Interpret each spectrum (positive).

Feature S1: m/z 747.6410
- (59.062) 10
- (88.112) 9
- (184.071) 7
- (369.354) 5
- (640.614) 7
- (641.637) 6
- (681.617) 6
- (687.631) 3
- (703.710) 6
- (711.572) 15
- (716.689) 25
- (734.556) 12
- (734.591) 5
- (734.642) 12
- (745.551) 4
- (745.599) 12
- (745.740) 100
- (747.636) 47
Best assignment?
The ion is C49H83N2O3+. Another ion of the same compound would help confirm this. Much of the strong signal is not assigned to this ion. Retention time: 557 s.

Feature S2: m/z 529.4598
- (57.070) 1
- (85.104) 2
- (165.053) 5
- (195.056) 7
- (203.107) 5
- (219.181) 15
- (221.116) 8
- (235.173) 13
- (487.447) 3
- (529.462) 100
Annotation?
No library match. Formula: undetermined. Losses from the precursor: C2H2O to 487.447. Low-mass fragments fit 57.070 C4H9+. Retention time: 540 s.

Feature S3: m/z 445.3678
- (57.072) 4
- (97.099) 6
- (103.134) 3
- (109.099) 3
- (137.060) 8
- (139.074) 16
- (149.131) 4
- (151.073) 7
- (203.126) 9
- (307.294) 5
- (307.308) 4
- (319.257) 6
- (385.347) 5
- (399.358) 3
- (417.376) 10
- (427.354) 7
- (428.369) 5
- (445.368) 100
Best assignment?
Tentative composition C29H49O3+. A better scan would help confirm this. Retention time: 545 s.

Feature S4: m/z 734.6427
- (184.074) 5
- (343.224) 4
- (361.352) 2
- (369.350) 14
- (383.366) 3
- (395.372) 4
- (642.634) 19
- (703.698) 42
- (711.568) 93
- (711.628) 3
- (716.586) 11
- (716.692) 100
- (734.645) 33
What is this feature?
The ion is C49H84NO3+. A better scan would help confirm this. Much of the strong signal is not assigned to this ion. Retention time: 557 s.

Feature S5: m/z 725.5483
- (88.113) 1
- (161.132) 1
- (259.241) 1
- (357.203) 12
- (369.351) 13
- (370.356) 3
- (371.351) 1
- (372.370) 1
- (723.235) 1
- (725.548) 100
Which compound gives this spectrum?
[M+Na]+ of C47H74O4; best candidate, uncertain: CCCCCC(O)C=CC1C(=O)C=CC1CC=CCCCC(=O)OC1CCC2(C)C(=CCC3C2CCC2(C)C(C(C)CCCC(C)C)CCC32)C1. Retention time: 531 s.
Annotated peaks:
725.548 precursor
371.351 C23H47O3+
357.203 C20H30NaO4+
161.132 C12H17+
Possible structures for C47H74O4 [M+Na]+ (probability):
69% CCCCCC(O)C=CC1C(=O)C=CC1CC=CCCCC(=O)OC1CCC2(C)C(=CCC3C2CCC2(C)C(C(C)CCCC(C)C)CCC32)C1
31% something else

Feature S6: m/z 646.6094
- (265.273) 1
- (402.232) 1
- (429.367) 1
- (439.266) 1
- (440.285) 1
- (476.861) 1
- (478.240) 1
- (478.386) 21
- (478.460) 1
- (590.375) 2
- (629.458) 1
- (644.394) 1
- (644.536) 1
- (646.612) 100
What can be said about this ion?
The ion is C40H81NNaO3+. Another ion of the same compound would help confirm this. Retention time: 523 s.

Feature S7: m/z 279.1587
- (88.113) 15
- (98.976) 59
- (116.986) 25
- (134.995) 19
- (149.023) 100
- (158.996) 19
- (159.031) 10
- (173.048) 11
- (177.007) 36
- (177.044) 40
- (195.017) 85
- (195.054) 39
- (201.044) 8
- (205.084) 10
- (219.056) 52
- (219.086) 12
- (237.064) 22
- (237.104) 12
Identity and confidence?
C16H23O4+; most likely C16H22O4 as [M+H]+. No structure assigned. Much of the strong signal is not assigned to this ion. Retention time: 535 s.

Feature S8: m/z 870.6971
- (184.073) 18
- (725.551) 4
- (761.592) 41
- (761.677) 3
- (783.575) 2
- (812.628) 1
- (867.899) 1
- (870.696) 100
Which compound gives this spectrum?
Probably PC 42:2, C50H96NO8P, as [M+H]+. Retention time: 532 s.
Annotated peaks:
870.696 precursor
761.677 C45H94O6P+
725.551 C42H78O7P+
184.073 C5H15NO4P+

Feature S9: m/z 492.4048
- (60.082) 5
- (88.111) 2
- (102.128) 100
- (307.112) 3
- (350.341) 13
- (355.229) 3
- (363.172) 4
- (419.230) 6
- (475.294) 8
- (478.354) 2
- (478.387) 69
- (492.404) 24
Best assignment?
Tentative composition C30H54NO4+. Retention time: 543 s.
Annotated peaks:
492.404 precursor
478.387 C29H52NO4+ loss of CH2
350.341 C23H44NO+
102.128 C6H16N+

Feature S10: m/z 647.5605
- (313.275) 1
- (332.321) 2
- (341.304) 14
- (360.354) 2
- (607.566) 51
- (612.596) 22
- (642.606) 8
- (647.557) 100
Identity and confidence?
Tentative composition C39H76NaO5+. Retention time: 535 s.
Annotated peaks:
647.557 precursor
341.304 C21H41O3+

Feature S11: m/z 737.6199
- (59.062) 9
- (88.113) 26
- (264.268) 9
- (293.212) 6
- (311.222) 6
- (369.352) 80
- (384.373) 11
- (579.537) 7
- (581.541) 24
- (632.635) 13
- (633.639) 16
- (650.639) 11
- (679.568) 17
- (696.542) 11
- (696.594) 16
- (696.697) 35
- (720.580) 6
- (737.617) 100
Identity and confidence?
Tentative composition C47H81N2O4+. Another ion of the same compound would help confirm this. Retention time: 534 s.
Annotated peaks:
737.617 precursor
696.594 C45H78NO4+ loss of C2H3N
679.568 C45H75O4+ loss of C2H6N2
581.541 C39H69N2O+
579.537 C37H71O4+
369.352 C27H45+
311.222 C18H31O4+
293.212 C18H29O3+
264.268 C18H34N+
88.113 C5H14N+

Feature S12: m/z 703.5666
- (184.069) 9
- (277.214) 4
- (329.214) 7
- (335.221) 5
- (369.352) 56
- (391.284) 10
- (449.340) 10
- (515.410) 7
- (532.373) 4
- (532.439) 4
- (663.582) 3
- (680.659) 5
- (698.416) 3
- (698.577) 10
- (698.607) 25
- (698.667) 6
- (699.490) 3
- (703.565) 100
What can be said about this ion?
C45H76NaO4+; most likely C45H76O4 as [M+Na]+. No structure assigned. A better scan would help confirm this. Retention time: 518 s.
Annotated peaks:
703.565 precursor
369.352 C27H45+
277.214 C16H30NaO2+

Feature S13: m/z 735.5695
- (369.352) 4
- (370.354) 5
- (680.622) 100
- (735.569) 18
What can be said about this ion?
The ion is C49H76NaO3+. Another ion of the same compound would help confirm this. Much of the strong signal is not assigned to this ion. Retention time: 554 s.

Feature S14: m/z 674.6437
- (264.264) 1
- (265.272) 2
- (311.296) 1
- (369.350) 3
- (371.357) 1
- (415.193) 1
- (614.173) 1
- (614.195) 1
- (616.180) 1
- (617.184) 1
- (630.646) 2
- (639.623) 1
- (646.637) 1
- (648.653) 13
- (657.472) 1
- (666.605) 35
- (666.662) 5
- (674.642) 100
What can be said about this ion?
Tentative composition C42H85NNaO3+. A better scan would help confirm this. Retention time: 550 s.

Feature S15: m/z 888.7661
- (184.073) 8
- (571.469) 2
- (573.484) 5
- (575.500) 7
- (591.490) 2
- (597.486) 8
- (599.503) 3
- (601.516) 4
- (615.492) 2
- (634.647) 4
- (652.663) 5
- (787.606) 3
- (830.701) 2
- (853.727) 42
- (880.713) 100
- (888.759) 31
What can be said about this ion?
The ion is C55H102NO7+. Much of the strong signal is not assigned to this ion. Retention time: 547 s.

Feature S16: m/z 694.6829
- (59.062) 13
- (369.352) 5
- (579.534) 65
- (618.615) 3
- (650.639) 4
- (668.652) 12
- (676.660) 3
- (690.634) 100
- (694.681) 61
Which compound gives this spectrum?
Reads as inorganic or metal-containing ion. Retention time: 525 s.

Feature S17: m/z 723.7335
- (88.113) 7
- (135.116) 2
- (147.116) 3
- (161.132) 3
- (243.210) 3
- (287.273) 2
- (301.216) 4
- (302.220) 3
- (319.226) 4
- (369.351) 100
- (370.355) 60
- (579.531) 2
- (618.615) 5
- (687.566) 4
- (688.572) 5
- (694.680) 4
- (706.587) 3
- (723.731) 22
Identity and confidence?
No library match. Formula candidates: C46H95N2O3+ (68% of fragment height). Top candidate: [M+H]+ of C46H94N2O3. If C46H95N2O3+: fragments: 369.351 C27H45+, 88.113 C5H14N+. Retention time: 526 s.

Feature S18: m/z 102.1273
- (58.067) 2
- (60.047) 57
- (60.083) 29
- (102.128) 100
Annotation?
Tentative composition C6H16N+. Retention time: 540 s.

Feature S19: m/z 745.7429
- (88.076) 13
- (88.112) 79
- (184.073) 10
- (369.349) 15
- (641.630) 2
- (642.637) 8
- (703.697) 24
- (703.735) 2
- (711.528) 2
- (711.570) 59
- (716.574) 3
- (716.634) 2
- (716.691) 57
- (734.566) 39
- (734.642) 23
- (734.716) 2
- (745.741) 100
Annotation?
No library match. Formula: undetermined. Losses from the precursor: C3H6 to 703.697. Low-mass fragments fit 88.112 C5H14N+, 88.076 C4H10NO+. Retention time: 557 s.

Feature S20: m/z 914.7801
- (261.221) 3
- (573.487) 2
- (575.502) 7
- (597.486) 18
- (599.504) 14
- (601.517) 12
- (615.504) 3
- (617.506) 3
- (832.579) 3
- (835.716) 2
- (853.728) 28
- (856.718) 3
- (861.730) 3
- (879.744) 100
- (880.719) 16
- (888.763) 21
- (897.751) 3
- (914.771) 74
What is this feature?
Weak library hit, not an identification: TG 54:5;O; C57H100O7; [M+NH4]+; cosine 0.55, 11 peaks. Formula: undetermined. Losses from the precursor: H2O + NH3 to 879.744. Retention time: 547 s.

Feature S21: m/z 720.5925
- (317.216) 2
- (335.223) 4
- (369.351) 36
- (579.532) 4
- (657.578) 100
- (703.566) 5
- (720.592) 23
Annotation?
Tentative composition C47H78NO4+. A better scan would help confirm this. Retention time: 544 s.

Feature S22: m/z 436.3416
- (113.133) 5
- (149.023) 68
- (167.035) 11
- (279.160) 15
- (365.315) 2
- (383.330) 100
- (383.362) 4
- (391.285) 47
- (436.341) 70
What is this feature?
Tentative composition C26H46NO4+. Retention time: 520 s.
Annotated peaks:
436.341 precursor
391.285 C24H39O4+ loss of C2H7N
279.160 C16H23O4+
167.035 C8H7O4+
149.023 C8H5O3+
113.133 C8H17+

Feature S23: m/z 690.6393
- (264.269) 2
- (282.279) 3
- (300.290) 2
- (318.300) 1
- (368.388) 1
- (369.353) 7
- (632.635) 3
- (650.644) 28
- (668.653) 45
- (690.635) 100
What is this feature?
Reads as inorganic or metal-containing ion. Retention time: 525 s.

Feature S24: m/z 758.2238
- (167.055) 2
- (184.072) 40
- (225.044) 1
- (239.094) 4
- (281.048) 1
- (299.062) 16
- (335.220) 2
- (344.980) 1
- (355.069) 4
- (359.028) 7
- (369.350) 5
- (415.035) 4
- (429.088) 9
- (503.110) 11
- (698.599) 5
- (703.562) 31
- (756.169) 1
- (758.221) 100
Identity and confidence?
Reads as siloxane background ion. Retention time: 518 s.

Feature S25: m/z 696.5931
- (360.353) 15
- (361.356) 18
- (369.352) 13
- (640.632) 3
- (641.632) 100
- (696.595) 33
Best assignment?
The ion is C45H78NO4+. A better scan would help confirm this. Much of the strong signal is not assigned to this ion. Retention time: 558 s.

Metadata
Organism or sample type: Mus musculus
Study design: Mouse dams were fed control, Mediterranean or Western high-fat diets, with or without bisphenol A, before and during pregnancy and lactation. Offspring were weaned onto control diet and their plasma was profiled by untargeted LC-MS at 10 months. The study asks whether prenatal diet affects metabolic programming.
Time: 10 months
Treatment: maternal Western high-fat diet, no BPA
Material: plasma
Dataset: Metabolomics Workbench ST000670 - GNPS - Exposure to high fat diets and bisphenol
